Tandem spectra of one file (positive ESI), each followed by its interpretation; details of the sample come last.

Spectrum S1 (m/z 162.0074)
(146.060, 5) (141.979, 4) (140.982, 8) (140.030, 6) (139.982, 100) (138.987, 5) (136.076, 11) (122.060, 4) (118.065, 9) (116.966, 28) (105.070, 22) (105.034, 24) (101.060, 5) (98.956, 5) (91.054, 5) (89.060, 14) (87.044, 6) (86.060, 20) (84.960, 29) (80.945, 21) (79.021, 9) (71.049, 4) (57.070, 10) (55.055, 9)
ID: Likely inorganic or metal-containing ion. This scan alone may not settle the call. It comes off at 93 s.

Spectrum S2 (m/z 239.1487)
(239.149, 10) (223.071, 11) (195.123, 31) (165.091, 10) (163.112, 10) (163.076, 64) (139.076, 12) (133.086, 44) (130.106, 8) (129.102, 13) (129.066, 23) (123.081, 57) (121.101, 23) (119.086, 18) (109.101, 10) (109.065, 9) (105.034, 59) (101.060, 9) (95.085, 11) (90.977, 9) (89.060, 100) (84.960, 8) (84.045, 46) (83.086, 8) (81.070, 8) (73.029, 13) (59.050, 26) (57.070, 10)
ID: By mass alone: 133.086 C6H13O3+, 129.102 C6H13N2O+, 129.066 C5H9N2O2+, 109.065 C7H9O+, 89.060 C4H9O2+, 84.045 C4H6NO+, 59.050 C3H7O+, 57.070 C4H9+. Possible markers: 133.086 (polyethylene glycol unit), 89.060 (polyethylene glycol unit), 84.045 (glutamate or glutamine fragment). It comes off at 84 s.

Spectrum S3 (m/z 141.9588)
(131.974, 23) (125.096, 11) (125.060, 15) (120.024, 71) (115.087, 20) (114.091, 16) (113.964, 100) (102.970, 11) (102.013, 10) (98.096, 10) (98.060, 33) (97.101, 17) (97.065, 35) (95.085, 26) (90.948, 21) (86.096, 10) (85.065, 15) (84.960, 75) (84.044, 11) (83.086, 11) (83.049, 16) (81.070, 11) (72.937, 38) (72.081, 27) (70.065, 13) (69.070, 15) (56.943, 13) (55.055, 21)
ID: Likely iron adduct ion: FeC3H4NO2+. This scan alone may not settle the call. It comes off at 77 s.

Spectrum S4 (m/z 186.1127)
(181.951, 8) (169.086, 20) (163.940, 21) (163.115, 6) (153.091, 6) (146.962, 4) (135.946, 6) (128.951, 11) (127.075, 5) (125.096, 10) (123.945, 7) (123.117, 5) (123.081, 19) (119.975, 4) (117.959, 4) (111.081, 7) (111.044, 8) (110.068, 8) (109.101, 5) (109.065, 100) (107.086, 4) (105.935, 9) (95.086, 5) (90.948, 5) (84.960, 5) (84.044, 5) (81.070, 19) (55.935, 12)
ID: Tentative composition C9H16NO3+. It comes off at 79 s.
Annotated peaks: 169.086 C9H13O3+ loss of NH3; 127.075 C7H11O2+ loss of C2H5NO; 125.096 C8H13O+ loss of CH3NO2; 111.081 C7H11O+ loss of C2H5NO2; 111.044 C6H7O2+ loss of C3H9NO; 109.101 C8H13+ loss of CH3NO3; 109.065 C7H9O+ loss of C2H7NO2; 107.086 C8H11+ loss of CH5NO3; 95.086 C7H11+ loss of C2H5NO3; 81.070 C6H9+

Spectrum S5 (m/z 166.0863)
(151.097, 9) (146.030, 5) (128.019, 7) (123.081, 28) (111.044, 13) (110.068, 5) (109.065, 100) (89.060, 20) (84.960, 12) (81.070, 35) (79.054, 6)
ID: Tentative composition C9H12NO2+. It comes off at 97 s.
Annotated peaks: 111.044 C6H7O2+ loss of C3H5N; 109.065 C7H9O+ loss of C2H3NO; 81.070 C6H9+ loss of C3H3NO2; 79.054 C6H7+ loss of C3H5NO2

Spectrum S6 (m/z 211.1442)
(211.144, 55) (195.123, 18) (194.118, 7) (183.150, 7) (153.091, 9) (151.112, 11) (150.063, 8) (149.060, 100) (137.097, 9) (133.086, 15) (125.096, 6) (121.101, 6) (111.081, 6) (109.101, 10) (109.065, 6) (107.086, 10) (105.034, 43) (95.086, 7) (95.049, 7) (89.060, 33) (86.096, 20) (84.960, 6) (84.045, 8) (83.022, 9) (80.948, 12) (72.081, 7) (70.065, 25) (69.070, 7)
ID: Likely formula C11H18N2O2 ([M+H]+, ion C11H19N2O2+). It comes off at 78 s.

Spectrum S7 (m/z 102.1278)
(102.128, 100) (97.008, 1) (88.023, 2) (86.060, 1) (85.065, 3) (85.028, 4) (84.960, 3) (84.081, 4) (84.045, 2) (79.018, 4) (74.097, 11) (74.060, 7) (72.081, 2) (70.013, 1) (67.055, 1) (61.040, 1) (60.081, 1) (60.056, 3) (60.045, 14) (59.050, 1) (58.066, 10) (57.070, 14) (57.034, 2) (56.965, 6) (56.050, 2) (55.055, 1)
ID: Likely Triethylamine, CCN(CC)CC (C6H15N, [M+H]+). It comes off at 73 s.

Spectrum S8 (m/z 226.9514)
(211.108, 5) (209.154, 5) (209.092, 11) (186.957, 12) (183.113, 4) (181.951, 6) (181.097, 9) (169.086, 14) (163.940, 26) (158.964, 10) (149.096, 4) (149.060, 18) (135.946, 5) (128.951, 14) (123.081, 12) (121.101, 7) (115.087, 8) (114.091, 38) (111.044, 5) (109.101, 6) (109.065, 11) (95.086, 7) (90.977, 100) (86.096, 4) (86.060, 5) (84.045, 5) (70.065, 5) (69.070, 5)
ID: Likely salt cluster ion: C3HO4F3Na3+. This scan alone may not settle the call. It comes off at 85 s.

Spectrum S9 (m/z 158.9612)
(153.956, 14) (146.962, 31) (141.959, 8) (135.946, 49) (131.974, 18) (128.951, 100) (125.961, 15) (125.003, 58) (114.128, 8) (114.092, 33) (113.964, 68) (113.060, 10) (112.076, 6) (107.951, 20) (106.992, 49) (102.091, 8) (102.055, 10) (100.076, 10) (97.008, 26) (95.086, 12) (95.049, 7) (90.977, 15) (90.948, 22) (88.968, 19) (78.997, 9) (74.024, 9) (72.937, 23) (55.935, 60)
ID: Likely inorganic or metal-containing ion. It comes off at 97 s.

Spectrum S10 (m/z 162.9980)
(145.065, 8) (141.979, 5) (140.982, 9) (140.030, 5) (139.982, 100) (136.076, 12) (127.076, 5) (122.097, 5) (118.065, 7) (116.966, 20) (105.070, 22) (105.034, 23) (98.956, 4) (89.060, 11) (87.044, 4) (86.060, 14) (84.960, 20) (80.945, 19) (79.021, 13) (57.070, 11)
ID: Likely inorganic or metal-containing ion. This scan alone may not settle the call. It comes off at 81 s.

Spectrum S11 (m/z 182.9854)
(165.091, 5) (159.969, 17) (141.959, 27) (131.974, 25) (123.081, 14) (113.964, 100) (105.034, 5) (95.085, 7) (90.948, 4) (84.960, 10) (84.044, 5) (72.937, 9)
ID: Likely inorganic or metal-containing ion. It comes off at 91 s.

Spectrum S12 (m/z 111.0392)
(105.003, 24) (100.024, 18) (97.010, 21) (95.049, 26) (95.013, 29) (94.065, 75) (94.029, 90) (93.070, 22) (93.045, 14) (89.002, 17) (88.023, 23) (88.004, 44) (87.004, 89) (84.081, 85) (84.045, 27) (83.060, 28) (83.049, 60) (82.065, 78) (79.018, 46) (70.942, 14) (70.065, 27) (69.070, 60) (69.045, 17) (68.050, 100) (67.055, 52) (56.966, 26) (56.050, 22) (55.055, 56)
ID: No annotation. It comes off at 78 s.

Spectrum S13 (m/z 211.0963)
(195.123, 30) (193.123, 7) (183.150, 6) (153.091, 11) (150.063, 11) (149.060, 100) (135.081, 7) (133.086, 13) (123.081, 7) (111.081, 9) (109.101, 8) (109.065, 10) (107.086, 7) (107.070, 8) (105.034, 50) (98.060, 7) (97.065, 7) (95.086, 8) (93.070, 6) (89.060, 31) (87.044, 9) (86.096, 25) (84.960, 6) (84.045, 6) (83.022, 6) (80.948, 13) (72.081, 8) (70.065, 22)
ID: By mass alone: 153.091 C9H13O2+, 135.081 C9H11O+, 133.086 C6H13O3+, 111.081 C7H11O+, 109.101 C8H13+, 109.065 C7H9O+, 107.086 C8H11+, 97.065 C6H9O+, 95.086 C7H11+, 93.070 C7H9+, 89.060 C4H9O2+, 87.044 C4H7O2+, 72.081 C4H10N+, 70.065 C4H8N+. Possible markers: 89.060 (polyethylene glycol unit), 70.065 (proline immonium). It comes off at 79 s.

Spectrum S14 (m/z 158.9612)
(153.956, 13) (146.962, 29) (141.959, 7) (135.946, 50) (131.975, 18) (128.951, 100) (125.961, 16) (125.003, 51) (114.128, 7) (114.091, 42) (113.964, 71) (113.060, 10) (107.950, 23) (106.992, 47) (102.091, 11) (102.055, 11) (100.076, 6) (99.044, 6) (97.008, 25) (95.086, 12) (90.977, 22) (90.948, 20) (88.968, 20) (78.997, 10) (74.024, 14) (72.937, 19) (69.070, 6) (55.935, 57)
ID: Likely inorganic or metal-containing ion. It comes off at 77 s.

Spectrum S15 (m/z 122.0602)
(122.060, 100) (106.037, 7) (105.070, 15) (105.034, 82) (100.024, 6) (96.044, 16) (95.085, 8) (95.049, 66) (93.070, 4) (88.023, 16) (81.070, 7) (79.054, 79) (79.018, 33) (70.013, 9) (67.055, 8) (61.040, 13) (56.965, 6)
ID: [M+H]+ of C7H7NO; a weak lead is Benzamide, NC(=O)c1ccccc1 or something close to it. Likely class: Benzene and substituted derivatives. It comes off at 95 s.
Candidates for C7H7NO [M+H]+, with the chance of each: 0.43 Benzamide, NC(=O)c1ccccc1; 0.57 something else
Annotated peaks: 122.060 C7H8NO+ precursor; 105.034 C7H5O+ loss of NH3; 96.044 C5H6NO+ loss of C2H2; 95.049 C6H7O+ loss of HCN; 79.054 C6H7+ loss of HNCO; 79.018 C5H3O+ loss of C2H5N; 67.055 C5H7+ loss of C2HNO

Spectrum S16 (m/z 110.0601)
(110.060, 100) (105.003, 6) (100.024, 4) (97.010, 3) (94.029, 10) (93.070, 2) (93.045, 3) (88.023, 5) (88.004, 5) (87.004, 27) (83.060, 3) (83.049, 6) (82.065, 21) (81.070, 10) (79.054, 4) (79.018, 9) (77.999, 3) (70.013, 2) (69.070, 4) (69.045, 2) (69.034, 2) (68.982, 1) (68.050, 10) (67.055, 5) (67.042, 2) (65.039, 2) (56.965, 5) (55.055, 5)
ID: Likely formula C6H7NO ([M+H]+, ion C6H8NO+). It comes off at 92 s.

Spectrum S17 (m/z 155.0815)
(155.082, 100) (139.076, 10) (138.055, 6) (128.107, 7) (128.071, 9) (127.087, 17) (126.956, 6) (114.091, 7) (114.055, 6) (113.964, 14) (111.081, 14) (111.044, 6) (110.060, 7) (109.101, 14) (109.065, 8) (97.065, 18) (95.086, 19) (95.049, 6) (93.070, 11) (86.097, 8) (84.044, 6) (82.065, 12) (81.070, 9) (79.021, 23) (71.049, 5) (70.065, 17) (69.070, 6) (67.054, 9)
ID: Likely formula C7H10N2O2 ([M+H]+, ion C7H11N2O2+). It comes off at 78 s.
Candidates for C7H10N2O2 [M+H]+, with the chance of each: 0.18 Cyclo-prolylglycine, O=C1NCC(=O)N2CCCC12; 0.82 something else
Annotated peaks: 155.082 C7H11N2O2+ precursor; 138.055 C7H8NO2+ loss of NH3; 128.071 C6H10NO2+ loss of HCN; 127.087 C6H11N2O+ loss of CO; 114.055 C5H8NO2+ loss of C2H3N; 111.044 C6H7O2+ loss of CH4N2; 110.060 C6H8NO+ loss of CH3NO; 97.065 C6H9O+ loss of CH2N2O; 95.049 C6H7O+ loss of CH4N2O; 84.044 C4H6NO+ loss of C3H5NO; 82.065 C5H8N+ loss of C2H3NO2; 81.070 C6H9+ loss of CH2N2O2; 71.049 C4H7O+ loss of C3H4N2O; 70.065 C4H8N+ loss of C3H3NO2; 69.070 C5H9+ loss of C2H2N2O2; 67.054 C5H7+ loss of C2H4N2O2

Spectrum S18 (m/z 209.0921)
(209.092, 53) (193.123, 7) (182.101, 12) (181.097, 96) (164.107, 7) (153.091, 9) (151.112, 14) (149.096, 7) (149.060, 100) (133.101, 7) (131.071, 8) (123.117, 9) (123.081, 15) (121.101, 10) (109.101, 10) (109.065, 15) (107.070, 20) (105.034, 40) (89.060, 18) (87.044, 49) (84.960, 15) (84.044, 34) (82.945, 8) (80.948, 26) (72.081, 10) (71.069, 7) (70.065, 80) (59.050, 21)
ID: Tentative composition C10H13N2O3+. It comes off at 80 s.
Annotated peaks: 209.092 C10H13N2O3+ precursor; 181.097 C9H13N2O2+ loss of CO; 153.091 C9H13O2+ loss of CN2O; 149.060 C9H9O2+ loss of CH4N2O; 131.071 C6H11O3+ loss of C4H2N2; 121.101 C9H13+ loss of CN2O3; 109.101 C8H13+ loss of C2N2O3; 109.065 C7H9O+; 105.034 C7H5O+; 89.060 C4H9O2+; 87.044 C4H7O2+; 84.044 C4H6NO+; 72.081 C4H10N+; 70.065 C4H8N+; 59.050 C3H7O+

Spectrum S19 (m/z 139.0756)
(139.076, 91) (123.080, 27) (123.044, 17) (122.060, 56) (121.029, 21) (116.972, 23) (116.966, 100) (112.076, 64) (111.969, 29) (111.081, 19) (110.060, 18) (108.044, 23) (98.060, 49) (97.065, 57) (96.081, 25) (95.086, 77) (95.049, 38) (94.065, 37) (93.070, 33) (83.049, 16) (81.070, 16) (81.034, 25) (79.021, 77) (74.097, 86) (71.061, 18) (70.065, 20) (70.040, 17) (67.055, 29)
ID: Losses from the precursor: CO to 111.081, C2H2O to 97.065, CO2 to 95.086, CH2O2 to 93.070. By mass alone: 123.044 C7H7O2+, 111.081 C7H11O+, 110.060 C6H8NO+, 108.044 C6H6NO+, 98.060 C5H8NO+, 97.065 C6H9O+, 95.086 C7H11+, 95.049 C6H7O+, 94.065 C6H8N+, 93.070 C7H9+, 83.049 C5H7O+, 81.070 C6H9+, 81.034 C5H5O+, 74.097 C4H12N+, 71.061 C3H7N2+, 70.065 C4H8N+, 70.040 C2H4N3+, 67.055 C5H7+. Possible markers: 70.065 (proline immonium). It comes off at 92 s.

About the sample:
This injection: a blank or control run
